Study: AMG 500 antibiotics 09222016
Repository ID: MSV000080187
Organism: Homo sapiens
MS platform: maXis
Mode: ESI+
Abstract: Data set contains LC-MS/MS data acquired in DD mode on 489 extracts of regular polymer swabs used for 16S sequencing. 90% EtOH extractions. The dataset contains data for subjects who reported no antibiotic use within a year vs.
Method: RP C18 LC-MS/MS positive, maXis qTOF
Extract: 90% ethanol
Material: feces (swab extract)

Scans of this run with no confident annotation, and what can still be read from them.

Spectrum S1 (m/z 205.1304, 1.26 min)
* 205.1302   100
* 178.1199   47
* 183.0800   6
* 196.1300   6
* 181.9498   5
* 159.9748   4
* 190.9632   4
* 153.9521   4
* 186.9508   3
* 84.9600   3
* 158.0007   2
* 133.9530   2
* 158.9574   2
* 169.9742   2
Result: The ion is C10H18N2NaO+. A better scan would help confirm this. Estimated probability 0.92.
Peak assignments: 205.1302 C10H18N2NaO+ (precursor) | 178.1199 C9H17NNaO+

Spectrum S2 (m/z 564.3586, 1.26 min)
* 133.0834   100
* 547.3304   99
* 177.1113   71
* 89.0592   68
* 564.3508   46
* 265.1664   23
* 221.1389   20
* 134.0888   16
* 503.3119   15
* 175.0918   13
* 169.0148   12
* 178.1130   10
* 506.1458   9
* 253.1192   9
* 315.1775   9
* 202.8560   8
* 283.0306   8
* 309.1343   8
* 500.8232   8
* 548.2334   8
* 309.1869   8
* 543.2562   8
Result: The ion is C24H54NO13+. Estimated probability 1.00.
Peak assignments: 564.3508 C24H54NO13+ (precursor) | 547.3304 C24H51O13+ | 309.1869 C14H29O7+ | 265.1664 C15H23NO3+• | 253.1192 C17H17O2+ | 221.1389 C13H19NO2+• | 177.1113 C8H17O4+ | 89.0592 C4H9O2+

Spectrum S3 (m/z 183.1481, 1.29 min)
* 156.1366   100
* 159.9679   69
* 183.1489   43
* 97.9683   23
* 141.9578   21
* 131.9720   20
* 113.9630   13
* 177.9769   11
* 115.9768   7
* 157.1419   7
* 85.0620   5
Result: C10H19N2O+; most likely C10H18N2O as [M+H]+. No structure assigned. Much of the strong signal is not assigned to this ion.

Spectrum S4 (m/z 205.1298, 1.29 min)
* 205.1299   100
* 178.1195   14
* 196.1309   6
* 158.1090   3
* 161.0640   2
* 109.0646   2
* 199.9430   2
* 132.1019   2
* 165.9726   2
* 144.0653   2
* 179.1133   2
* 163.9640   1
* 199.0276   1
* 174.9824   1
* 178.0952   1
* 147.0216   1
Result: The ion is C10H18N2NaO+. A better scan would help confirm this. Estimated probability 0.93.
Peak assignments: 205.1299 C10H18N2NaO+ (precursor) | 179.1133 C8H16N2NaO+ | 178.1195 C9H17NNaO+ | 109.0646 C7H9O+

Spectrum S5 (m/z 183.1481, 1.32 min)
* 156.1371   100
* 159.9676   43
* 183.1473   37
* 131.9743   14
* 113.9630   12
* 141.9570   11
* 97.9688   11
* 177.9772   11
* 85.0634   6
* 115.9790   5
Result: C10H19N2O+; most likely C10H18N2O as [M+H]+. No structure assigned.

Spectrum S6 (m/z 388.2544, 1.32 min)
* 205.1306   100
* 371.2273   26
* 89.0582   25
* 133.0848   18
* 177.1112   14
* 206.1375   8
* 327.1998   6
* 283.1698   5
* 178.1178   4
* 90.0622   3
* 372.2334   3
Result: Best ion formula, uncertain: C16H38NO9+. Estimated probability 0.89.
Peak assignments: 327.1998 C14H31O8+ | 206.1375 C9H20NO4+ | 177.1112 C8H17O4+ | 133.0848 C6H13O3+ | 89.0582 C4H9O2+

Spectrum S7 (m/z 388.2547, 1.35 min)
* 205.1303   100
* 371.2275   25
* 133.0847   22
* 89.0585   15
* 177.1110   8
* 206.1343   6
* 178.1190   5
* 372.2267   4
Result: Best ion formula, uncertain: C16H38NO9+. Estimated probability 0.89.
Peak assignments: 177.1110 C8H17O4+ | 133.0847 C6H13O3+ | 89.0585 C4H9O2+

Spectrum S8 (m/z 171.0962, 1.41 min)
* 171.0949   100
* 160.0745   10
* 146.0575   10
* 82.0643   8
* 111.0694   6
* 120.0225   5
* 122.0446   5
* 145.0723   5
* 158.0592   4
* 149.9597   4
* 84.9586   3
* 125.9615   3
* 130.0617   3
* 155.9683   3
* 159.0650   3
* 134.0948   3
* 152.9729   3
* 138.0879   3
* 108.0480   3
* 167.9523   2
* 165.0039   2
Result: By mass alone: 82.0643 C5H8N+.

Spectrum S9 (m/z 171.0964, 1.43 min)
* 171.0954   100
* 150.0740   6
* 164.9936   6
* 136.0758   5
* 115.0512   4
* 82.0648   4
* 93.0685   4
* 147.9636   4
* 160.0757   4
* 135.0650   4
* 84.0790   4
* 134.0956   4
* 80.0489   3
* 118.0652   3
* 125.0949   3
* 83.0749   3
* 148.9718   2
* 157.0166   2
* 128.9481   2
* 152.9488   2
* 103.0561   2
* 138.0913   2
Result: By mass alone: 82.0648 C5H8N+, 80.0489 C5H6N+.

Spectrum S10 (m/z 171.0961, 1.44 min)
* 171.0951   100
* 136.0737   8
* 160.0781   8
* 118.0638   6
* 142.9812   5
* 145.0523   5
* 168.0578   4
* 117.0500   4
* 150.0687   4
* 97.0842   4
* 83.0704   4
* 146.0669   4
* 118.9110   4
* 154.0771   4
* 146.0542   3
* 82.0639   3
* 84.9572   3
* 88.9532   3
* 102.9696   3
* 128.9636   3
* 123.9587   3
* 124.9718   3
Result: No annotation.

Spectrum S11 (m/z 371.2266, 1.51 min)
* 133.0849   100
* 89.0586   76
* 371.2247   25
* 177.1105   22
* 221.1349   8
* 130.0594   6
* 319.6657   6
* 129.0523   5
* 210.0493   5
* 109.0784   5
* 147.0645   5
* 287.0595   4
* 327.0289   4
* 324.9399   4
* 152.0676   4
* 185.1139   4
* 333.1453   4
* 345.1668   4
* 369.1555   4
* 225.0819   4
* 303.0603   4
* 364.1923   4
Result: Best ion formula, uncertain: C16H35O9+. A better scan would help confirm this. Estimated probability 0.70.
Peak assignments: 371.2247 C16H35O9+ (precursor) | 177.1105 C8H17O4+ | 147.0645 C6H11O4+ | 133.0849 C6H13O3+ | 89.0586 C4H9O2+

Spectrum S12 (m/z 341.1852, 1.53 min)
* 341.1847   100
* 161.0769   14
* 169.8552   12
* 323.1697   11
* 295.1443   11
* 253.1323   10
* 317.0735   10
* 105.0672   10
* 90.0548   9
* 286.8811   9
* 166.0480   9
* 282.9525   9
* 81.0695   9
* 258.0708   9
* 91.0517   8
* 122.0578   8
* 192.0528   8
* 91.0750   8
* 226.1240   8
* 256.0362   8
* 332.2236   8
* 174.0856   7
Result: Best ion formula, uncertain: C20H25N2O3+.

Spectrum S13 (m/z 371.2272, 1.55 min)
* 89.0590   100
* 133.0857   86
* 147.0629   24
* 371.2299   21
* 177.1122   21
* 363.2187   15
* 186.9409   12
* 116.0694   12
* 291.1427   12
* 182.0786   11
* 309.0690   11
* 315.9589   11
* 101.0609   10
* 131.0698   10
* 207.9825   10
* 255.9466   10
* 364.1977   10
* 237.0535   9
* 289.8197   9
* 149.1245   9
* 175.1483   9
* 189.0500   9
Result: Best ion formula, uncertain: C16H35O9+. Estimated probability 0.72.
Peak assignments: 291.1427 C13H23O7+ | 133.0857 C6H13O3+ | 131.0698 C6H11O3+ | 89.0590 C4H9O2+

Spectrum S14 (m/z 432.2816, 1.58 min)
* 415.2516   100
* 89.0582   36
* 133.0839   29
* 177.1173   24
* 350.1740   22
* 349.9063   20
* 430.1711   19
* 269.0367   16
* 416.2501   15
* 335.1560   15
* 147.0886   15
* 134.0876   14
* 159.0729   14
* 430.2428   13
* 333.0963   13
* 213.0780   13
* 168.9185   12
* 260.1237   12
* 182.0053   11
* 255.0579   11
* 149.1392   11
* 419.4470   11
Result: Best ion formula, uncertain: C18H42NO10+. A better scan would help confirm this. Much of the strong signal is not assigned to this ion.

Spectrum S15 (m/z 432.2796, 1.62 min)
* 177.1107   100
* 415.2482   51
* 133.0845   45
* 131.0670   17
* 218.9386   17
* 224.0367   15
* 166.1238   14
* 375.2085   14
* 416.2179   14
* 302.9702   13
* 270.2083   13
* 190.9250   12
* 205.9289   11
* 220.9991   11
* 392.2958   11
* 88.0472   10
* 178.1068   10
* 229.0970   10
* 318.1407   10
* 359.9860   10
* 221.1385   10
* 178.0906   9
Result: Best ion formula, uncertain: C18H42NO10+. Estimated probability 0.81.
Peak assignments: 415.2482 C18H39O10+ | 178.1068 C7H16NO4+ | 177.1107 C8H17O4+ | 133.0845 C6H13O3+
